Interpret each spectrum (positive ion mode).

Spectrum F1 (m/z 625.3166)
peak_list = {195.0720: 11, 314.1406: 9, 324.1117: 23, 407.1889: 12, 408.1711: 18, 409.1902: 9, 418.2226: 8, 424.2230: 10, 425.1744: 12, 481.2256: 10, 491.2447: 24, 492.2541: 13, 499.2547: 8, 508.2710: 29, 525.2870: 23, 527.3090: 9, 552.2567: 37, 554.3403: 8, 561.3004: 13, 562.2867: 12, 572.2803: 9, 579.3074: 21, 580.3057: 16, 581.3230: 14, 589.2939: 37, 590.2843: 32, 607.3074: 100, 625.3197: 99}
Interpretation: Precursor loses 2 H2O to 589.2939, CO2 to 581.3230, CH2O2 to 579.3074, CH2O2 + H2O to 561.3004. Formula: undetermined. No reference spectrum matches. RT = 1.5 min

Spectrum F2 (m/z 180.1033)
peak_list = {102.0473: (15, "C8H6+•"), 102.0822: 5, 103.0549: (100, "C8H7+ (C2H7NO2 lost)"), 121.0638: (15, "C8H9O+ (C2H5NO lost)"), 149.1103: 16}
Interpretation: Best ion formula, uncertain: C10H14NO2+. RT = 1.6 min

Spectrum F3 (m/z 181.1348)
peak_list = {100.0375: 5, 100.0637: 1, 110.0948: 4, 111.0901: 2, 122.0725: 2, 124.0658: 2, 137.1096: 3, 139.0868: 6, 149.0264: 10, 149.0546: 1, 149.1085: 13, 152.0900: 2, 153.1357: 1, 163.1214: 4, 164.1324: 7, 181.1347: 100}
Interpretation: Ion C10H17N2O+, likely [M+H]+ of C10H16N2O; structure open. RT = 1.6 min

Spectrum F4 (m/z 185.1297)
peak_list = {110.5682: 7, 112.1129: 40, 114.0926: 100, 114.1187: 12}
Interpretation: Ion formula C9H17N2O2+; adduct and structure open. This scan alone may not settle the call. RT = 1.7 min

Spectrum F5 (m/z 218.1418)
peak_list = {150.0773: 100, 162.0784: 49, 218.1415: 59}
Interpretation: Precursor loses C4H8 to 162.0784, C5H8 to 150.0773. Formula: undetermined. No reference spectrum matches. RT = 2.0 min

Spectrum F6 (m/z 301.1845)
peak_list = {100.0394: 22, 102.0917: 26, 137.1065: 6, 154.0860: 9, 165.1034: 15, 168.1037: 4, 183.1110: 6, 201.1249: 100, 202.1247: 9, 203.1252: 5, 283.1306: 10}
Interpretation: Fragments with one fitting formula: 102.0917 C5H12NO+, 100.0394 C4H6NO2+. Formula: undetermined. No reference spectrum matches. RT = 2.0 min

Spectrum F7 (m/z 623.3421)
peak_list = {106.0636: (9, "C5H9NNa+"), 123.0072: 6, 151.0851: 3, 195.0844: 2, 222.1320: 2, 223.1067: (9, "C11H15N2O3+"), 235.1089: 4, 251.1047: 3, 279.2173: 4, 293.1703: 2, 306.1734: (2, "C9H25N5NaO5+"), 323.2050: 12, 377.2189: 3, 379.2321: 3, 389.2202: 3, 391.2247: 2, 405.2032: 3, 406.2191: 2, 423.2181: 5, 424.2209: 3, 441.2289: 2, 461.2309: 3, 489.2873: 2, 506.2966: 4, 523.3219: 4, 580.3549: 2, 605.3334: 2, 623.3397: (100, "C27H48N6NaO9+ precursor")}
Interpretation: Likely deferrioxamine E, O=C1CCC(O)=NCCCCCN(O)C(=O)CCC(O)=NCCCCCN(O)C(=O)CCC(O)=NCCCCCN1O (C27H48N6O9, [M+Na]+). RT = 2.0 min.
Possible structures for C27H48N6O9 [M+Na]+ (probability): deferrioxamine E, O=C1CCC(O)=NCCCCCN(O)C(=O)CCC(O)=NCCCCCN(O)C(=O)CCC(O)=NCCCCCN1O 81% | none of these 19%

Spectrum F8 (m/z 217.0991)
peak_list = {100.0401: (100, "C4H6NO2+ (piece *C(=O)CNC(C)=O)"), 100.0708: 6, 118.0653: (24, "C8H8N+ (piece *c1c[nH]c2ccccc12)"), 119.0668: 11, 130.0637: (13, "C9H8N+ indolylmethyl (quinolinium)"), 158.0565: 5, 175.0873: (46, "C10H11N2O+ (C2H2O lost)"), 217.0974: (13, "C12H13N2O2+ precursor")}
Interpretation: Likely N-Acetyl-beta-oxotryptamine, CC(=O)NCC(=O)c1c[nH]c2ccccc12 (C12H12N2O2, [M+H]+). Likely class: Indoles and derivatives. RT = 2.1 min.
Possible structures for C12H12N2O2 [M+H]+ (probability): N-Acetyl-beta-oxotryptamine, CC(=O)NCC(=O)c1c[nH]c2ccccc12 71% | none of these 29%

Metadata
Organism or sample type: Salinispora oceanensis
Instrument: 6520 Quadrupole Time-of-Flight LC/MS
Preparation in this study: Cultures grown in A1 medium, extracted with ethyl acetate at day 7 and 12; LC-MS on an Agilent 6520 Q-TOF, positive ionization.
Setting: isolation site: Madeira Islands
Time: day 7
Extract: ethyl acetate
Medium: A1 medium
Strain: CNY_673
Study: Salinispora chemotyping project
